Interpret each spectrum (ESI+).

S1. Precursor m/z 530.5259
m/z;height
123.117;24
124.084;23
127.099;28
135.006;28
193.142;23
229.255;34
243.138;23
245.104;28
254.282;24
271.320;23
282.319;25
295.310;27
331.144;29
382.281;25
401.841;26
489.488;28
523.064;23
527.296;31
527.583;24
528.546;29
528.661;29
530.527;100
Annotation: Tentative composition C34H69NNaO+. Another ion of the same compound would help confirm this. Much of the strong signal is not assigned to this ion. RT = 12.6 min

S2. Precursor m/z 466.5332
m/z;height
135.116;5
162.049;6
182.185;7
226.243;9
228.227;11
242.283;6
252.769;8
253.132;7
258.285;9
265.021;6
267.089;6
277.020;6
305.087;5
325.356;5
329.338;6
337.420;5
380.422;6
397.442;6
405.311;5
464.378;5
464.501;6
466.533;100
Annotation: Tentative composition C32H68N+. This scan alone may not settle the call. RT = 13.0 min

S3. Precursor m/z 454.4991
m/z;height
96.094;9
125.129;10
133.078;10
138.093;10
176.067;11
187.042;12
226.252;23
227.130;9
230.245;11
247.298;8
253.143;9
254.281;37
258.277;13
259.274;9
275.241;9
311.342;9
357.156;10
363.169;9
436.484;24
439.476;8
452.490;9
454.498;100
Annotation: Tentative composition C30H64NO+. This scan alone may not settle the call. RT = 12.5 min

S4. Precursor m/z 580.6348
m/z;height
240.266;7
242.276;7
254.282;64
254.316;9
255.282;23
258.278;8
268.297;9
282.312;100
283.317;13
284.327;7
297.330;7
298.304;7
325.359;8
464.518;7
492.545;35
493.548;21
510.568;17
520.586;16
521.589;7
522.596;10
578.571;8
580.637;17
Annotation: Tentative composition C39H82NO+. This scan alone may not settle the call. Much of the strong signal is not assigned to this ion. RT = 12.3 min

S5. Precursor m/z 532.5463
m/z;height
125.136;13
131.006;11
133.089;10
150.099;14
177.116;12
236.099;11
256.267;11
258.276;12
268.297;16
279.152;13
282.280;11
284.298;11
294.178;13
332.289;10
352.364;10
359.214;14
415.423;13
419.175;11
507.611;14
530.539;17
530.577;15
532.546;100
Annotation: Tentative composition C36H70NO+. This scan alone may not settle the call. Much of the strong signal is not assigned to this ion. RT = 12.8 min

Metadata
Species named by the depositors: Pseudomonas aeruginosa group
Mass spectrometer: maXis
Material: sputum (uncultured)
Health: cystic fibrosis
Title: WinCF pH Experiments
Tags: cystic fibrosis
Accession: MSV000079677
